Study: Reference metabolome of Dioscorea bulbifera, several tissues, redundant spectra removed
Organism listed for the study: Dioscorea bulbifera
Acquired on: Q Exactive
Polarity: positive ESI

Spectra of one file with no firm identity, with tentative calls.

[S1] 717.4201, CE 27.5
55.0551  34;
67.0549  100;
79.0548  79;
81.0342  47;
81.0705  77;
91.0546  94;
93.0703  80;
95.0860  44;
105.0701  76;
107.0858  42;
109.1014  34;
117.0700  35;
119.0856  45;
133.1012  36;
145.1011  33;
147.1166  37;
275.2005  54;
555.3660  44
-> Neutral losses: C6H10O5 to 555.3660. Low-mass fragments fit 147.1166 C11H15+, 145.1011 C11H13+, 133.1012 C10H13+, 119.0856 C9H11+, 117.0700 C9H9+, 109.1014 C8H13+, 107.0858 C8H11+, 105.0701 C8H9+, 95.0860 C7H11+, 93.0703 C7H9+, 91.0546 C7H7+, 81.0705 C6H9+, 79.0548 C6H7+. No confident formula. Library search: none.

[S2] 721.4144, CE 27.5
55.0186  34 [C3H3O+];
55.0550  36 [C4H7+];
67.0549  100 [C5H7+];
79.0547  65 [C6H7+];
81.0340  63 [C5H5O+];
81.0704  94 [C6H9+];
91.0547  76 [C7H7+];
93.0703  61 [C7H9+];
95.0859  57 [C7H11+];
97.0650  43 [C6H9O+];
105.0701  78 [C8H9+];
107.0857  37 [C8H11+];
119.0857  47 [C9H11+];
131.0855  42 [C10H11+];
133.1013  49 [C10H13+];
275.2002  77 [C18H27O2+];
541.3519  34 [C33H49O6+ (C6H12O6 lost)];
703.4056  43 [C39H59O11+ (H2O lost)]
-> Ion C39H61O12+, likely [M+H]+ of C39H60O12; structure open.

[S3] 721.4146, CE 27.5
55.0187  41 [C3H3O+];
67.0550  63 [C5H7+];
79.0548  49 [C6H7+];
81.0341  84 [C5H5O+];
81.0704  69 [C6H9+];
91.0547  73 [C7H7+];
93.0703  50 [C7H9+];
95.0859  36 [C7H11+];
97.0652  56 [C6H9O+];
105.0702  79 [C8H9+];
119.0857  52 [C9H11+];
133.1010  49 [C10H13+];
211.1323  36 [C12H19O3+];
275.2003  100 [C18H27O2+];
349.2370  40 [C21H33O4+];
429.2119  36 [C21H33O9+];
541.3521  59 [C33H49O6+ (C6H12O6 lost)];
703.4047  37 [C39H59O11+ (H2O lost)]
-> Ion C39H61O12+, likely [M+H]+ of C39H60O12; structure open.

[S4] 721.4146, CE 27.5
55.0186  10 [C3H3O+];
57.0343  11 [C3H5O+];
67.0549  15 [C5H7+];
71.0498  63 [C4H7O+];
85.0289  100 [C4H5O2+];
95.0496  9 [C6H7O+];
109.1014  10 [C8H13+];
113.0599  10 [C6H9O2+];
121.1013  9 [C9H13+];
129.0546  36 [C6H9O3+];
133.1011  10 [C10H13+];
147.0650  16 [C6H11O4+];
147.1167  14 [C11H15+];
157.1011  26 [C12H13+];
159.1167  11 [C12H15+];
253.1948  59 [C19H25+];
271.2052  15 [C19H27O+];
721.4146  62 [C39H61O12+ precursor]
-> Ion C39H61O12+, likely [M+H]+ of C39H60O12; structure open.

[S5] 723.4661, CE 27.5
55.0551  18 [C4H7+];
67.0550  73 [C5H7+];
71.0499  23 [C4H7O+];
79.0548  40 [C6H7+];
81.0340  20 [C5H5O+];
81.0704  100 [C6H9+];
83.0497  20 [C5H7O+];
91.0547  32 [C7H7+];
93.0703  33 [C7H9+];
95.0859  31 [C7H11+];
105.0702  24 [C8H9+];
107.0858  21 [C8H11+];
123.1170  17 [C9H15+];
133.1011  21 [C10H13+];
335.2585  20 [C21H35O3+];
503.3728  46 [C31H51O5+];
505.3896  27 [C31H53O5+];
561.4132  30 [C34H57O6+ (C6H10O5 lost)]
-> Tentative composition C40H67O11+.

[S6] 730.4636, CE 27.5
60.0816  6 [C3H10N+];
71.0736  3;
86.0969  29 [C5H12N+];
98.9845  3;
104.1073  2;
124.9998  20 [C2H6O4P+];
184.0731  100 [C5H15NO4P+];
730.4629  5 [C38H69NO10P+ precursor]
-> Probably PC 30:4;O2, C38H69NO10P, as [M]+.

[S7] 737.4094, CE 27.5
57.0343  11 [C3H5O+];
71.0498  65 [C4H7O+];
81.0704  8 [C6H9+];
83.0496  13 [C5H7O+];
85.0289  100 [C4H5O2+];
101.0600  10 [C5H9O2+];
105.0701  9 [C8H9+];
121.1012  8 [C9H13+];
129.0545  38 [C6H9O3+];
133.1010  8 [C10H13+];
145.1010  8 [C11H13+];
147.0650  14 [C6H11O4+];
147.1166  14 [C11H15+];
157.1010  23 [C12H13+];
159.1166  11 [C12H15+];
253.1947  75 [C19H25+];
271.2053  19 [C19H27O+];
579.3159  13 [C31H47O10+ (C8H14O3 lost)]
-> Ion C39H61O13+, likely [M+H]+ of C39H60O13; structure open.

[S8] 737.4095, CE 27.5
57.0343  11 [C3H5O+];
71.0498  66 [C4H7O+];
81.0704  8 [C6H9+];
83.0497  13 [C5H7O+];
85.0289  100 [C4H5O2+];
101.0600  9 [C5H9O2+];
105.0701  9 [C8H9+];
121.1012  8 [C9H13+];
129.0546  37 [C6H9O3+];
133.1011  9 [C10H13+];
145.1010  9 [C11H13+];
147.0650  14 [C6H11O4+];
147.1166  13 [C11H15+];
157.1010  22 [C12H13+];
159.1166  10 [C12H15+];
253.1948  75 [C19H25+];
271.2052  20 [C19H27O+];
579.3157  13 [C31H47O10+ (C8H14O3 lost)]
-> Ion C39H61O13+, likely [M+H]+ of C39H60O13; structure open.

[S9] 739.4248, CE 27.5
69.0342  22 [C4H5O+];
69.0706  42 [C5H9+];
81.0704  16 [C6H9+];
85.0289  63 [C4H5O2+];
97.0288  20 [C5H5O2+];
109.0650  17 [C7H9O+];
109.1014  15 [C8H13+];
115.0755  23 [C6H11O2+];
121.1012  17 [C9H13+];
133.1010  19 [C10H13+];
147.1166  24 [C11H15+];
157.1010  51 [C12H13+];
159.1167  22 [C12H15+];
167.1065  15 [C10H15O2+];
253.1947  100 [C19H25+];
271.2052  43 [C19H27O+];
433.2579  45 [C25H37O6+];
577.3727  44 [C33H53O8+ (C6H10O5 lost)]
-> Tentatively Funkioside C, CC1CCC2(OC1)OC1CC3C4CC=C5CC(OC6OC(CO)C(OC7OC(CO)C(O)C(O)C7O)C(O)C6O)CCC5(C)C4CCC3(C)C1C2C or a related isomer (C39H62O13, [M+H]+).
Candidates, with the chance of each: Melongoside F, CC1CCC2(OC1)OC1CC3C4CC=C5CC(OC6OC(CO)C(O)C(O)C6OC6OC(CO)C(O)C(O)C6O)CCC5(C)C4CCC3(C)C1C2C as [M+H]+ (10%); Funkioside C, CC1CCC2(OC1)OC1CC3C4CC=C5CC(OC6OC(CO)C(OC7OC(CO)C(O)C(O)C7O)C(O)C6O)CCC5(C)C4CCC3(C)C1C2C as [M+H]+ (5%); CC(CCC1(O)OC2CC3C4CC=C5CC(OC6OC(CO)C(O)C(O)C6O)CCC5(C)C4CCC3(C)C2C1C)COC1OC(CO)C(O)C(O)C1O as [M+H-H2O]+ (5%); not listed (80%)

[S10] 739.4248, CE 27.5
69.0342  22 [C4H5O+];
69.0705  39 [C5H9+];
81.0704  16 [C6H9+];
85.0289  64 [C4H5O2+];
97.0287  20 [C5H5O2+];
105.0701  15 [C8H9+];
109.0650  18 [C7H9O+];
109.1013  16 [C8H13+];
115.0755  22 [C6H11O2+];
121.1012  16 [C9H13+];
133.1010  15 [C10H13+];
147.1166  22 [C11H15+];
157.1010  51 [C12H13+];
159.1167  21 [C12H15+];
253.1946  100 [C19H25+];
271.2051  47 [C19H27O+];
433.2580  45 [C25H37O6+];
577.3723  45 [C33H53O8+ (C6H10O5 lost)]
-> Tentatively Funkioside C, CC1CCC2(OC1)OC1CC3C4CC=C5CC(OC6OC(CO)C(OC7OC(CO)C(O)C(O)C7O)C(O)C6O)CCC5(C)C4CCC3(C)C1C2C or a related isomer (C39H62O13, [M+H]+).
Candidates, with the chance of each: Melongoside F, CC1CCC2(OC1)OC1CC3C4CC=C5CC(OC6OC(CO)C(O)C(O)C6OC6OC(CO)C(O)C(O)C6O)CCC5(C)C4CCC3(C)C1C2C as [M+H]+ (10%); Funkioside C, CC1CCC2(OC1)OC1CC3C4CC=C5CC(OC6OC(CO)C(OC7OC(CO)C(O)C(O)C7O)C(O)C6O)CCC5(C)C4CCC3(C)C1C2C as [M+H]+ (5%); CC(CCC1(O)OC2CC3C4CC=C5CC(OC6OC(CO)C(O)C(O)C6O)CCC5(C)C4CCC3(C)C2C1C)COC1OC(CO)C(O)C(O)C1O as [M+H-H2O]+ (5%); not listed (80%)

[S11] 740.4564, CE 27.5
55.0550  12 [C4H7+];
67.0549  36 [C5H7+];
79.0548  30 [C6H7+];
81.0704  36 [C6H9+];
91.0546  13 [C7H7+];
93.0703  40 [C7H9+];
95.0859  43 [C7H11+];
107.0857  26 [C8H11+];
109.1013  11 [C8H13+];
119.0856  11 [C9H11+];
121.1012  17 [C9H13+];
135.1167  39 [C10H15+];
145.1010  21 [C11H13+];
163.1115  40 [C11H15O+];
227.1274  52 [C12H19O4+];
283.1534  45 [C15H23O5+];
335.2574  100 [C21H35O3+];
543.3672  67 [C33H51O6+ (C6H15NO6 lost)]
-> Tentative composition C39H66NO12+.

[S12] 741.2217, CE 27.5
57.0342  2;
71.0498  14 [C4H7O+];
83.0496  4 [C5H7O+];
85.0289  19 [C4H5O2+];
111.0441  3;
121.0286  2;
129.0546  6 [C6H9O3+];
147.0648  2;
153.0180  3;
287.0544  100 [C15H11O6+];
288.0577  4
-> Tentatively CC1OC(Oc2c(-c3ccc(O)cc3)oc3cc(OC4OC(CO)C(O)C(O)C4OC4OC(C)C(O)C(O)C4O)cc(O)c3c2=O)C(O)C(O)C1O or a related isomer (C33H40O19, [M+H]+).
Candidates for C33H40O19 [M+H]+, with the chance of each: Kaempferol-3-Glucoside-2''-Rhamnoside-7-Rhamnoside, CC1OC(Oc2cc(O)c3c(=O)c(OC4OC(CO)C(O)C(O)C4OC4OC(C)C(O)C(O)C4O)c(-c4ccc(O)cc4)oc3c2)C(O)C(O)C1O (16%); CC1OC(Oc2cc(O)c3c(=O)c(OC4OC(C)C(O)C(O)C4OC4OC(CO)C(O)C(O)C4O)c(-c4ccc(O)cc4)oc3c2)C(O)C(O)C1O (10%); CC1OC(Oc2c(-c3ccc(O)cc3)oc3cc(OC4OC(CO)C(O)C(O)C4OC4OC(C)C(O)C(O)C4O)cc(O)c3c2=O)C(O)C(O)C1O (9%); CC1OC(Oc2cc(O)c3c(=O)c(OC4OC(C)C(OC5OC(CO)C(O)C(O)C5O)C(O)C4O)c(-c4ccc(O)cc4)oc3c2)C(O)C(O)C1O (8%); not listed (57%)

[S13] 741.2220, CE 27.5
57.0343  3;
69.0342  3;
71.0498  14 [C4H7O+];
83.0497  3;
85.0289  20 [C4H5O2+];
111.0444  2;
121.0285  2;
129.0546  6 [C6H9O3+];
153.0180  3;
287.0544  100 [C15H11O6+];
288.0585  2;
331.0811  3
-> Tentatively CC1OC(Oc2c(-c3ccc(O)cc3)oc3cc(OC4OC(CO)C(O)C(O)C4OC4OC(C)C(O)C(O)C4O)cc(O)c3c2=O)C(O)C(O)C1O or a related isomer (C33H40O19, [M+H]+).
Candidates for C33H40O19 [M+H]+, with the chance of each: Kaempferol-3-Glucoside-2''-Rhamnoside-7-Rhamnoside, CC1OC(Oc2cc(O)c3c(=O)c(OC4OC(CO)C(O)C(O)C4OC4OC(C)C(O)C(O)C4O)c(-c4ccc(O)cc4)oc3c2)C(O)C(O)C1O (16%); CC1OC(Oc2cc(O)c3c(=O)c(OC4OC(C)C(O)C(O)C4OC4OC(CO)C(O)C(O)C4O)c(-c4ccc(O)cc4)oc3c2)C(O)C(O)C1O (10%); CC1OC(Oc2c(-c3ccc(O)cc3)oc3cc(OC4OC(CO)C(O)C(O)C4OC4OC(C)C(O)C(O)C4O)cc(O)c3c2=O)C(O)C(O)C1O (9%); CC1OC(Oc2cc(O)c3c(=O)c(OC4OC(C)C(OC5OC(CO)C(O)C(O)C5O)C(O)C4O)c(-c4ccc(O)cc4)oc3c2)C(O)C(O)C1O (8%); not listed (57%)

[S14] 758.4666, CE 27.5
55.0550  30 [C4H7+];
67.0549  84 [C5H7+];
69.0705  36 [C5H9+];
79.0548  58 [C6H7+];
81.0704  100 [C6H9+];
91.0546  42 [C7H7+];
93.0703  67 [C7H9+];
95.0859  34 [C7H11+];
97.0651  19 [C6H9O+];
105.0701  32 [C8H9+];
107.0857  47 [C8H11+];
133.1010  25 [C10H13+];
149.1325  22 [C11H17+];
269.1743  82 [C15H25O4+];
275.2001  25 [C18H27O2+];
349.2362  26 [C21H33O4+];
463.3050  79 [C27H43O6+];
543.3674  48
-> Tentative composition C39H68NO13+.

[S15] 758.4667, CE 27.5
55.0550  22 [C4H7+];
67.0549  76 [C5H7+];
69.0705  36 [C5H9+];
79.0548  59 [C6H7+];
81.0704  94 [C6H9+];
91.0546  46 [C7H7+];
93.0703  76 [C7H9+];
95.0859  31 [C7H11+];
105.0702  29 [C8H9+];
107.0857  46 [C8H11+];
121.1013  25 [C9H13+];
149.1324  32 [C11H17+];
269.1743  100 [C15H25O4+];
275.2002  34 [C18H27O2+];
349.2369  26 [C21H33O4+];
449.2886  23 [C26H41O6+];
463.3047  78 [C27H43O6+];
543.3672  50
-> Tentative composition C39H68NO13+.

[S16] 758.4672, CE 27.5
67.0550  89 [C5H7+];
79.0548  85 [C6H7+];
81.0341  45 [C5H5O+];
81.0705  100 [C6H9+];
91.0546  95 [C7H7+];
93.0704  73 [C7H9+];
95.0859  50 [C7H11+];
105.0701  83 [C8H9+];
107.0858  47 [C8H11+];
119.0857  54 [C9H11+];
121.1012  37 [C9H13+];
131.0854  38 [C10H11+];
133.1011  62 [C10H13+];
147.1165  43 [C11H15+];
259.2052  63 [C18H27O+];
285.1689  39 [C15H25O5+];
333.2420  52 [C21H33O3+];
543.3679  92
-> Tentative composition C39H68NO13+.

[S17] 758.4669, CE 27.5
67.0549  91 [C5H7+];
79.0548  87 [C6H7+];
81.0341  71 [C5H5O+];
81.0704  90 [C6H9+];
91.0547  100 [C7H7+];
93.0704  78 [C7H9+];
105.0701  86 [C8H9+];
107.0858  57 [C8H11+];
119.0856  84 [C9H11+];
131.0857  42 [C10H11+];
133.1011  67 [C10H13+];
147.1167  56 [C11H15+];
193.1223  51 [C12H17O2+];
211.1326  73 [C12H19O3+];
259.2054  60 [C18H27O+];
285.1693  69 [C15H25O5+];
333.2422  57 [C21H33O3+];
543.3672  74
-> Ion C39H68NO13+, likely [M+NH4]+ of C39H64O13; structure open.

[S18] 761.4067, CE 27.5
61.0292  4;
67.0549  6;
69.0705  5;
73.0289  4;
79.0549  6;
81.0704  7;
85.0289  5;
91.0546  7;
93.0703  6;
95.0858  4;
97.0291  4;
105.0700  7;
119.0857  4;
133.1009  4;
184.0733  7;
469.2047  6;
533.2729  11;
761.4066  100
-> Low-mass fragments fit 133.1009 C10H13+, 119.0857 C9H11+, 105.0700 C8H9+, 95.0858 C7H11+, 93.0703 C7H9+, 91.0546 C7H7+, 85.0289 C4H5O2+, 81.0704 C6H9+, 73.0289 C3H5O2+. No confident formula. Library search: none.

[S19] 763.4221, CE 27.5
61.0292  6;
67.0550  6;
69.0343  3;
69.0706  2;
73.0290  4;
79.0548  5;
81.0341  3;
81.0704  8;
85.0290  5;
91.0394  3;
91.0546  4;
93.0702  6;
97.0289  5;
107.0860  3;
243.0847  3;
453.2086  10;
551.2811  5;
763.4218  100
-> Low-mass fragments fit 107.0860 C8H11+, 97.0289 C5H5O2+, 93.0702 C7H9+, 91.0546 C7H7+, 91.0394 C3H7O3+, 85.0290 C4H5O2+, 81.0704 C6H9+, 81.0341 C5H5O+, 79.0548 C6H7+, 73.0290 C3H5O2+. No confident formula. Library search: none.

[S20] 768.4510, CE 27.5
67.0549  100 [C5H7+];
79.0548  90 [C6H7+];
81.0704  92 [C6H9+];
91.0546  96 [C7H7+];
93.0703  96 [C7H9+];
95.0859  45 [C7H11+];
105.0701  76 [C8H9+];
107.0857  49 [C8H11+];
109.1014  46 [C8H13+];
119.0856  33 [C9H11+];
133.1011  70 [C10H13+];
147.1167  38 [C11H15+];
151.1115  32 [C10H15O+];
253.1431  96 [C14H21O4+];
273.1845  38 [C18H25O2+];
281.1744  66 [C16H25O4+];
291.1949  41 [C18H27O3+];
571.3621  93 [C34H51O7+ (C6H15NO6 lost)]
-> Ion C40H66NO13+, likely [M+NH4]+ of C40H62O13; structure open.

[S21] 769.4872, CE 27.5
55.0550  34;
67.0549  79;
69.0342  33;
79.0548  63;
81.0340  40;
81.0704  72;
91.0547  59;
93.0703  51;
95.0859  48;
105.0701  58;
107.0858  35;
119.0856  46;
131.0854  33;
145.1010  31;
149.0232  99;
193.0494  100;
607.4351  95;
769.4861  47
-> Neutral losses: C6H10O5 to 607.4351. Low-mass fragments fit 145.1010 C11H13+, 131.0854 C10H11+, 119.0856 C9H11+, 107.0858 C8H11+, 105.0701 C8H9+, 95.0859 C7H11+, 93.0703 C7H9+, 91.0547 C7H7+, 81.0704 C6H9+, 81.0340 C5H5O+, 79.0548 C6H7+. No confident formula. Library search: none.

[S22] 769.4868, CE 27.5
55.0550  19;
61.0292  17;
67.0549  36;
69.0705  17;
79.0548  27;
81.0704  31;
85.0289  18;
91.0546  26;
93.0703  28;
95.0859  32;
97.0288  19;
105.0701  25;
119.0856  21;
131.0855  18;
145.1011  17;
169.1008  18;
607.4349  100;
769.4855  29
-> Neutral losses: C6H10O5 to 607.4349. Low-mass fragments fit 169.1008 C13H13+, 145.1011 C11H13+, 131.0855 C10H11+, 119.0856 C9H11+, 105.0701 C8H9+, 97.0288 C5H5O2+, 95.0859 C7H11+, 93.0703 C7H9+, 91.0546 C7H7+, 85.0289 C4H5O2+, 81.0704 C6H9+, 79.0548 C6H7+. No confident formula. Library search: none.

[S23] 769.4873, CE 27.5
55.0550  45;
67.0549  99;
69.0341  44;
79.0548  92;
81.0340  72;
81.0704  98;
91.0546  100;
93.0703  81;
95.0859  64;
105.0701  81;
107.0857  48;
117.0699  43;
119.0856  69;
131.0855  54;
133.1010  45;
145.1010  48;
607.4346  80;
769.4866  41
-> Neutral losses: C6H10O5 to 607.4346. Low-mass fragments fit 145.1010 C11H13+, 133.1010 C10H13+, 131.0855 C10H11+, 119.0856 C9H11+, 117.0699 C9H9+, 107.0857 C8H11+, 105.0701 C8H9+, 95.0859 C7H11+, 93.0703 C7H9+, 91.0546 C7H7+, 81.0704 C6H9+, 81.0340 C5H5O+, 79.0548 C6H7+. No confident formula. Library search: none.

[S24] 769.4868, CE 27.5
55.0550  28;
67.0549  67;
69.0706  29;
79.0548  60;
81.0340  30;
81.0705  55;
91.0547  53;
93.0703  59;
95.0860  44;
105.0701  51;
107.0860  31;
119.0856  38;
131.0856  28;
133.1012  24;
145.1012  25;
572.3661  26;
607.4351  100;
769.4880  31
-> Neutral losses: C6H10O5 to 607.4351. Low-mass fragments fit 145.1012 C11H13+, 133.1012 C10H13+, 131.0856 C10H11+, 119.0856 C9H11+, 107.0860 C8H11+, 105.0701 C8H9+, 95.0860 C7H11+, 93.0703 C7H9+, 91.0547 C7H7+, 81.0705 C6H9+, 81.0340 C5H5O+, 79.0548 C6H7+. No confident formula. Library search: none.

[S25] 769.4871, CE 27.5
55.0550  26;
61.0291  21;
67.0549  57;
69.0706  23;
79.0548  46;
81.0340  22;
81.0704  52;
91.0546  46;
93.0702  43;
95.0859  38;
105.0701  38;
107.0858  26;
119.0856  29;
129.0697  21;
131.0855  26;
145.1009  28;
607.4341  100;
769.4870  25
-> Neutral losses: C6H10O5 to 607.4341. Low-mass fragments fit 145.1009 C11H13+, 131.0855 C10H11+, 129.0697 C10H9+, 119.0856 C9H11+, 107.0858 C8H11+, 105.0701 C8H9+, 95.0859 C7H11+, 93.0702 C7H9+, 91.0546 C7H7+, 81.0704 C6H9+, 81.0340 C5H5O+, 79.0548 C6H7+. No confident formula. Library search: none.
